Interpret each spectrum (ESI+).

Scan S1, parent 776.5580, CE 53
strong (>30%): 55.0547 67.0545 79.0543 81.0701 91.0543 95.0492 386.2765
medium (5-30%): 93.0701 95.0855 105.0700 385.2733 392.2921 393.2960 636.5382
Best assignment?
Ion formula probably C45H79NO7P+. (p = 0.59). Elutes at 6.4 min.
Peak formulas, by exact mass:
- m/z 55.0547 C4H7+
- m/z 67.0545 C5H7+
- m/z 79.0543 C6H7+
- m/z 81.0701 C6H9+
- m/z 91.0543 C7H7+
- m/z 93.0701 C7H9+
- m/z 95.0492 C6H7O+
- m/z 95.0855 C7H11+
- m/z 105.0700 C8H9+
- m/z 385.2733 C25H37O3+
- m/z 392.2921 C20H43NO4P+

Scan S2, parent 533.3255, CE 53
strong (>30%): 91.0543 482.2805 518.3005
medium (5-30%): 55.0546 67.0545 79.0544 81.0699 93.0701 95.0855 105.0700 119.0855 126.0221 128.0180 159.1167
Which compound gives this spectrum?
[M+NH4]+ of C26H45NO7S; a weak lead is Taurocholic acid, CC(CCC(=O)NCCS(=O)(=O)O)C1CCC2C3C(O)CC4CC(O)CCC4(C)C3CC(O)C12C or something close to it. (p = 0.53). Elutes at 6.3 min.
Peak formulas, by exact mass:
- m/z 55.0546 C4H7+
- m/z 67.0545 C5H7+
- m/z 79.0544 C6H7+
- m/z 81.0699 C6H9+
- m/z 91.0543 C7H7+
- m/z 93.0701 C7H9+
- m/z 95.0855 C7H11+
- m/z 105.0700 C8H9+
- m/z 119.0855 C9H11+
- m/z 126.0221 C2H8NO3S+
- m/z 159.1167 C12H15+
- m/z 482.2805 C25H42N2O5S+•

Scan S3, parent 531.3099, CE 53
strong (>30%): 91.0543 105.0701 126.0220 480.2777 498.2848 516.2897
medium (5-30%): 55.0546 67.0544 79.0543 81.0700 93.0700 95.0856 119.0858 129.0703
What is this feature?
Ion formula probably C26H47N2O7S+. This ion alone may not settle the call. (p = 0.72). Elutes at 5.9 min.
Peak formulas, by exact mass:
- m/z 55.0546 C4H7+
- m/z 67.0544 C5H7+
- m/z 79.0543 C6H7+
- m/z 81.0700 C6H9+
- m/z 91.0543 C7H7+
- m/z 93.0700 C7H9+
- m/z 95.0856 C7H11+
- m/z 105.0701 C8H9+
- m/z 119.0858 C9H11+
- m/z 126.0220 C2H8NO3S+
- m/z 129.0703 C10H9+

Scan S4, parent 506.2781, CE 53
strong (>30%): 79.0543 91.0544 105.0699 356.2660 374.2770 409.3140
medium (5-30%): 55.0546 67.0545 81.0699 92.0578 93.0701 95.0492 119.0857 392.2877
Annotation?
Fragments with one fitting formula: 119.0857 C9H11+, 105.0699 C8H9+, 95.0492 C6H7O+, 93.0701 C7H9+, 91.0544 C7H7+, 81.0699 C6H9+, 79.0543 C6H7+, 67.0545 C5H7+, 55.0546 C4H7+. Often a marker: 91.0544 (benzyl or tropylium); isomers are possible. Elutes at 6.1 min.

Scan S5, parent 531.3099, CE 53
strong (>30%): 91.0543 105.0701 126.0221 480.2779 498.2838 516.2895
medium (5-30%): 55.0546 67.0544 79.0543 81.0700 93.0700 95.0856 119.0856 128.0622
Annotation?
Ion formula probably C26H47N2O7S+. This ion alone may not settle the call. (p = 0.70). Elutes at 6.0 min.
Peak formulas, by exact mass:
- m/z 55.0546 C4H7+
- m/z 67.0544 C5H7+
- m/z 79.0543 C6H7+
- m/z 81.0700 C6H9+
- m/z 91.0543 C7H7+
- m/z 93.0700 C7H9+
- m/z 95.0856 C7H11+
- m/z 105.0701 C8H9+
- m/z 119.0856 C9H11+
- m/z 126.0221 C2H8NO3S+
- m/z 128.0622 C10H8+•

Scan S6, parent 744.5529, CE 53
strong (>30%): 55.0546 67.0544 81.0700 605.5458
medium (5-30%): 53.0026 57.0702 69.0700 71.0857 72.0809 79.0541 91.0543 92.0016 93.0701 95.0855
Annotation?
Composition C41H79NO8P+; not identified further. Likely class: Glycerophospholipids. (p = 0.92). Elutes at 6.9 min.
Peak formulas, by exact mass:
- m/z 53.0026 C3HO+
- m/z 55.0546 C4H7+
- m/z 57.0702 C4H9+
- m/z 67.0544 C5H7+
- m/z 69.0700 C5H9+
- m/z 71.0857 C5H11+
- m/z 72.0809 C4H10N+
- m/z 79.0541 C6H7+
- m/z 81.0700 C6H9+
- m/z 91.0543 C7H7+
- m/z 93.0701 C7H9+
- m/z 95.0855 C7H11+

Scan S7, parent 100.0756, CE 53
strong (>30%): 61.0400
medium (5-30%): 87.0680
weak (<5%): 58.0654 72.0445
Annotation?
Ion formula probably C5H10NO+. Much of the strong signal is not assigned to this ion. Elutes at 6.4 min.

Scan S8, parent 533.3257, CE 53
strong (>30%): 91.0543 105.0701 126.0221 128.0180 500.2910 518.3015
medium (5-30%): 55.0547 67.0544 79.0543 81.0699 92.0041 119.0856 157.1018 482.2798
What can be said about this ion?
[M+NH4]+ of C26H45NO7S; a weak lead is Taurocholic acid, CC(CCC(=O)NCCS(=O)(=O)O)C1CCC2C3C(O)CC4CC(O)CCC4(C)C3CC(O)C12C or something close to it. (p = 0.52). Elutes at 6.7 min.
Peak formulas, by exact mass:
- m/z 55.0547 C4H7+
- m/z 67.0544 C5H7+
- m/z 79.0543 C6H7+
- m/z 81.0699 C6H9+
- m/z 91.0543 C7H7+
- m/z 105.0701 C8H9+
- m/z 119.0856 C9H11+
- m/z 126.0221 C2H8NO3S+
- m/z 157.1018 C12H13+
- m/z 500.2910 C25H44N2O6S+•
- m/z 518.3015 C25H46N2O7S+•

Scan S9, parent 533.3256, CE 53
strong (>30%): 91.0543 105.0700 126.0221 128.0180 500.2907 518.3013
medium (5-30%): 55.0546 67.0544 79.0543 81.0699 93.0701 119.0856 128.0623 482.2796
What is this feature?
[M+NH4]+ of C26H45NO7S; a weak lead is Taurocholic acid, CC(CCC(=O)NCCS(=O)(=O)O)C1CCC2C3C(O)CC4CC(O)CCC4(C)C3CC(O)C12C or something close to it. (p = 0.52). Elutes at 6.8 min.
Peak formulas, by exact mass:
- m/z 55.0546 C4H7+
- m/z 67.0544 C5H7+
- m/z 79.0543 C6H7+
- m/z 81.0699 C6H9+
- m/z 91.0543 C7H7+
- m/z 93.0701 C7H9+
- m/z 105.0700 C8H9+
- m/z 119.0856 C9H11+
- m/z 126.0221 C2H8NO3S+
- m/z 128.0623 C10H8+•
- m/z 500.2907 C25H44N2O6S+•
- m/z 518.3013 C25H46N2O7S+•

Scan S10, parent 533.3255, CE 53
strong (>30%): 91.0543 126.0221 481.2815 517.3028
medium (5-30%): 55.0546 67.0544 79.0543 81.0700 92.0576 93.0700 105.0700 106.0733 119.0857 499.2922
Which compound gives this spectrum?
Ion formula probably C26H49N2O7S+. (p = 0.71). Elutes at 6.3 min.
Peak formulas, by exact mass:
- m/z 55.0546 C4H7+
- m/z 67.0544 C5H7+
- m/z 79.0543 C6H7+
- m/z 81.0700 C6H9+
- m/z 91.0543 C7H7+
- m/z 93.0700 C7H9+
- m/z 105.0700 C8H9+
- m/z 119.0857 C9H11+
- m/z 126.0221 C2H8NO3S+

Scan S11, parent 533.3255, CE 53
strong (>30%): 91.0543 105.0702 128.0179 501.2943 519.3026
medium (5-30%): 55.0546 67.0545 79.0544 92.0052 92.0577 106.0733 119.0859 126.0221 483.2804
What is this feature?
Composition C26H49N2O7S+; not identified further. Likely class: Steroids and steroid derivatives. This ion alone may not settle the call. (p = 0.93). Elutes at 6.8 min.
Peak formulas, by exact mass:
- m/z 55.0546 C4H7+
- m/z 67.0545 C5H7+
- m/z 79.0544 C6H7+
- m/z 91.0543 C7H7+
- m/z 105.0702 C8H9+
- m/z 119.0859 C9H11+
- m/z 126.0221 C2H8NO3S+

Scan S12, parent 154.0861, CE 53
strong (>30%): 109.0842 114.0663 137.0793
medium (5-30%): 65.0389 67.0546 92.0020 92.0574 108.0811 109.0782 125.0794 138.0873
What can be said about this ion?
Composition C8H12NO2+; not identified further. A better scan would help confirm this. Much of the strong signal is not assigned to this ion. Elutes at 7.1 min.

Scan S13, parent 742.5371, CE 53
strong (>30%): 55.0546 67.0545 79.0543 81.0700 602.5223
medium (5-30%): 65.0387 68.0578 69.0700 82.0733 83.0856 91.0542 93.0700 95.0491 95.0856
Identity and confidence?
Ion formula probably C41H77NO8P+. A better scan would help confirm this. (p = 0.73). Elutes at 6.7 min.
Peak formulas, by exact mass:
- m/z 55.0546 C4H7+
- m/z 65.0387 C5H5+
- m/z 67.0545 C5H7+
- m/z 69.0700 C5H9+
- m/z 79.0543 C6H7+
- m/z 81.0700 C6H9+
- m/z 83.0856 C6H11+
- m/z 91.0542 C7H7+
- m/z 93.0700 C7H9+
- m/z 95.0491 C6H7O+
- m/z 95.0856 C7H11+

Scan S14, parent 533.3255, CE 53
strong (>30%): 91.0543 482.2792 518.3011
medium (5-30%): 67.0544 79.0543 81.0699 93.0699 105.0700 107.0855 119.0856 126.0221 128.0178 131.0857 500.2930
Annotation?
Ion formula probably C26H49N2O7S+. (p = 0.53). Elutes at 6.3 min.
Peak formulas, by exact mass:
- m/z 67.0544 C5H7+
- m/z 79.0543 C6H7+
- m/z 81.0699 C6H9+
- m/z 91.0543 C7H7+
- m/z 93.0699 C7H9+
- m/z 105.0700 C8H9+
- m/z 107.0855 C8H11+
- m/z 119.0856 C9H11+
- m/z 126.0221 C2H8NO3S+
- m/z 131.0857 C10H11+
- m/z 500.2930 C25H44N2O6S+•
- m/z 518.3011 C25H46N2O7S+•

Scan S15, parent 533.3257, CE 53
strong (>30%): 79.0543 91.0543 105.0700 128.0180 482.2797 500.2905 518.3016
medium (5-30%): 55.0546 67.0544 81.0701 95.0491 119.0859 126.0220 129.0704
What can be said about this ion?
[M+NH4]+ of C26H45NO7S; a weak lead is Taurocholic acid, CC(CCC(=O)NCCS(=O)(=O)O)C1CCC2C3C(O)CC4CC(O)CCC4(C)C3CC(O)C12C or something close to it. (p = 0.52). Elutes at 7.0 min.
Peak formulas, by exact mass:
- m/z 55.0546 C4H7+
- m/z 67.0544 C5H7+
- m/z 79.0543 C6H7+
- m/z 81.0701 C6H9+
- m/z 91.0543 C7H7+
- m/z 95.0491 C6H7O+
- m/z 105.0700 C8H9+
- m/z 119.0859 C9H11+
- m/z 126.0220 C2H8NO3S+
- m/z 129.0704 C10H9+
- m/z 500.2905 C25H44N2O6S+•
- m/z 518.3016 C25H46N2O7S+•

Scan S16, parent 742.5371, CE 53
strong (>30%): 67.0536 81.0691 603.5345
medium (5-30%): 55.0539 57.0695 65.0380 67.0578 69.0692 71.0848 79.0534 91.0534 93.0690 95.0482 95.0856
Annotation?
Probably PA 38:4, C41H73O8P, as [M+NH4]+. (p = 0.74). Elutes at 6.7 min.
Peak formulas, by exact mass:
- m/z 55.0539 C4H7+
- m/z 57.0695 C4H9+
- m/z 65.0380 C5H5+
- m/z 67.0536 C5H7+
- m/z 69.0692 C5H9+
- m/z 71.0848 C5H11+
- m/z 79.0534 C6H7+
- m/z 81.0691 C6H9+
- m/z 91.0534 C7H7+
- m/z 93.0690 C7H9+
- m/z 95.0856 C7H11+
- m/z 603.5345 C39H71O4+

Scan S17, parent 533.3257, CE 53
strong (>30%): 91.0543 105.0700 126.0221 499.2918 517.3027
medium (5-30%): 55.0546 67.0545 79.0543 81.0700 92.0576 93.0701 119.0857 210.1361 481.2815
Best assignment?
Ion formula probably C26H49N2O7S+. (p = 0.71). Elutes at 6.7 min.
Peak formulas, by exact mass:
- m/z 55.0546 C4H7+
- m/z 67.0545 C5H7+
- m/z 79.0543 C6H7+
- m/z 81.0700 C6H9+
- m/z 91.0543 C7H7+
- m/z 93.0701 C7H9+
- m/z 105.0700 C8H9+
- m/z 119.0857 C9H11+
- m/z 126.0221 C2H8NO3S+
- m/z 210.1361 C11H18N2O2+•

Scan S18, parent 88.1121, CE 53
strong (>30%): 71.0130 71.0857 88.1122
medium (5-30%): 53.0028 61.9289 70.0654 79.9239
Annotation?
Composition C5H14N+; not identified further. Elutes at 6.0 min.

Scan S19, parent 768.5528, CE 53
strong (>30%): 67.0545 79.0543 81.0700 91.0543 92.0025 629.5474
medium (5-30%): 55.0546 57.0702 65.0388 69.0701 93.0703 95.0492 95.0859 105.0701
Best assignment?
Fragments with one fitting formula: 105.0701 C8H9+, 95.0859 C7H11+, 95.0492 C6H7O+, 93.0703 C7H9+, 91.0543 C7H7+, 81.0700 C6H9+, 79.0543 C6H7+, 69.0701 C5H9+, 67.0545 C5H7+, 65.0388 C5H5+, 57.0702 C4H9+, 55.0546 C4H7+. Often a marker: 91.0543 (benzyl or tropylium); isomers are possible. Elutes at 6.7 min.

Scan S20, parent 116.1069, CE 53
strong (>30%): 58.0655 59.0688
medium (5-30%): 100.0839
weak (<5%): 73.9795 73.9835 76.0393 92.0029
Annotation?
Composition C6H14NO+; not identified further. Much of the strong signal is not assigned to this ion. Elutes at 7.0 min.

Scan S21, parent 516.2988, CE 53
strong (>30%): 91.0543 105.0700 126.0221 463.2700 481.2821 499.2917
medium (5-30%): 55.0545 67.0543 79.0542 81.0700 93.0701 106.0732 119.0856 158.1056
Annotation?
Composition C26H46NO7S+; not identified further. Likely class: Steroids and steroid derivatives. (p = 0.92). Elutes at 6.6 min.
Peak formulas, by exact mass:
- m/z 55.0545 C4H7+
- m/z 67.0543 C5H7+
- m/z 79.0542 C6H7+
- m/z 81.0700 C6H9+
- m/z 91.0543 C7H7+
- m/z 93.0701 C7H9+
- m/z 105.0700 C8H9+
- m/z 119.0856 C9H11+
- m/z 126.0221 C2H8NO3S+

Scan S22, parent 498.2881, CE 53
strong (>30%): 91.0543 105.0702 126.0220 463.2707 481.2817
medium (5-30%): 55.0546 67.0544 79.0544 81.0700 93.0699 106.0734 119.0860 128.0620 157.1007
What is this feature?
Composition C26H44NO6S+; not identified further. Likely class: Steroids and steroid derivatives. This ion alone may not settle the call. (p = 0.97). Elutes at 6.8 min.
Peak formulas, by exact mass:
- m/z 55.0546 C4H7+
- m/z 67.0544 C5H7+
- m/z 79.0544 C6H7+
- m/z 81.0700 C6H9+
- m/z 91.0543 C7H7+
- m/z 93.0699 C7H9+
- m/z 105.0702 C8H9+
- m/z 119.0860 C9H11+
- m/z 126.0220 C2H8NO3S+
- m/z 128.0620 C10H8+•
- m/z 157.1007 C12H13+

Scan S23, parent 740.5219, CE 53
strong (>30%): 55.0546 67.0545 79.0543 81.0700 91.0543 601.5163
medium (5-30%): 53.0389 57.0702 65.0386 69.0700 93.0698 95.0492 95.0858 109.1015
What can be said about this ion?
Ion formula probably C41H75NO8P+. (p = 0.70). Elutes at 6.7 min.
Peak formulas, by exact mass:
- m/z 53.0389 C4H5+
- m/z 55.0546 C4H7+
- m/z 57.0702 C4H9+
- m/z 65.0386 C5H5+
- m/z 67.0545 C5H7+
- m/z 69.0700 C5H9+
- m/z 79.0543 C6H7+
- m/z 81.0700 C6H9+
- m/z 91.0543 C7H7+
- m/z 93.0698 C7H9+
- m/z 95.0492 C6H7O+
- m/z 95.0858 C7H11+
- m/z 109.1015 C8H13+

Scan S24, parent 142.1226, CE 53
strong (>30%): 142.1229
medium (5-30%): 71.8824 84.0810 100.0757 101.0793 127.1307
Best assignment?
Likely formula C8H15NO ([M+H]+, ion C8H16NO+). Elutes at 6.9 min.

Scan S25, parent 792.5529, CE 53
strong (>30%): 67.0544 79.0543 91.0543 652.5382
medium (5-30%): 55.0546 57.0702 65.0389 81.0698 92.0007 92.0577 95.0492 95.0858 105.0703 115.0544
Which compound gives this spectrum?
Ion formula probably C45H79NO8P+. (p = 0.52). Elutes at 6.6 min.
Peak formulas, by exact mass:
- m/z 55.0546 C4H7+
- m/z 57.0702 C4H9+
- m/z 65.0389 C5H5+
- m/z 67.0544 C5H7+
- m/z 79.0543 C6H7+
- m/z 81.0698 C6H9+
- m/z 91.0543 C7H7+
- m/z 95.0492 C6H7O+
- m/z 95.0858 C7H11+
- m/z 105.0703 C8H9+
- m/z 115.0544 C9H7+

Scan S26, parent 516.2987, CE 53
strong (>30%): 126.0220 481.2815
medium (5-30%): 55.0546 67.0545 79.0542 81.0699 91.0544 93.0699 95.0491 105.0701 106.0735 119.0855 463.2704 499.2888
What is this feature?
Composition C26H46NO7S+; not identified further. Likely class: Steroids and steroid derivatives. (p = 0.92). Elutes at 6.2 min.
Peak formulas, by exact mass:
- m/z 55.0546 C4H7+
- m/z 67.0545 C5H7+
- m/z 79.0542 C6H7+
- m/z 81.0699 C6H9+
- m/z 91.0544 C7H7+
- m/z 93.0699 C7H9+
- m/z 95.0491 C6H7O+
- m/z 105.0701 C8H9+
- m/z 119.0855 C9H11+
- m/z 126.0220 C2H8NO3S+

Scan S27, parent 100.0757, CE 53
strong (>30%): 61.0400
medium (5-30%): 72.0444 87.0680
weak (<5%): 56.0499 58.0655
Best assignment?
Likely formula C5H9NO ([M+H]+, ion C5H10NO+). Much of the strong signal is not assigned to this ion. Elutes at 6.0 min.

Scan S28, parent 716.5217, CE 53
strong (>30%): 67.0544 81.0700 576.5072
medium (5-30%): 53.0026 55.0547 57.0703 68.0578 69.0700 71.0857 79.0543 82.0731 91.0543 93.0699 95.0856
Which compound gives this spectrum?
Ion formula probably C39H75NO8P+. (p = 0.80). Elutes at 6.8 min.
Peak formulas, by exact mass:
- m/z 53.0026 C3HO+
- m/z 55.0547 C4H7+
- m/z 57.0703 C4H9+
- m/z 67.0544 C5H7+
- m/z 69.0700 C5H9+
- m/z 71.0857 C5H11+
- m/z 79.0543 C6H7+
- m/z 81.0700 C6H9+
- m/z 91.0543 C7H7+
- m/z 93.0699 C7H9+
- m/z 95.0856 C7H11+

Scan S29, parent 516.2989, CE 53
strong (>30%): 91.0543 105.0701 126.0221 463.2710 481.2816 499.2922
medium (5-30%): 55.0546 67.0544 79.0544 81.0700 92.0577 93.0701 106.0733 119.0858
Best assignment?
Composition C26H46NO7S+; not identified further. Likely class: Steroids and steroid derivatives. (p = 0.92). Elutes at 7.0 min.
Peak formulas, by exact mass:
- m/z 55.0546 C4H7+
- m/z 67.0544 C5H7+
- m/z 79.0544 C6H7+
- m/z 81.0700 C6H9+
- m/z 91.0543 C7H7+
- m/z 93.0701 C7H9+
- m/z 105.0701 C8H9+
- m/z 119.0858 C9H11+
- m/z 126.0221 C2H8NO3S+

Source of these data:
Sample origin: Mus musculus
MS platform: Thermo Q Exactive Orbitrap
Preparation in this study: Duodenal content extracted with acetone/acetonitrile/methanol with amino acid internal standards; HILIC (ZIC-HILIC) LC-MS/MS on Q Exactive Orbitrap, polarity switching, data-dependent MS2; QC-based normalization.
Time: 4 h after injection
Material: duodenum intestinal content
Treatment: vehicle (saline)
Sample: chromatography: HILIC; Merck SeQuant ZIC-HILIC (150 x 2.1 mm, 5 µm); treatment group: Vehicle
Title: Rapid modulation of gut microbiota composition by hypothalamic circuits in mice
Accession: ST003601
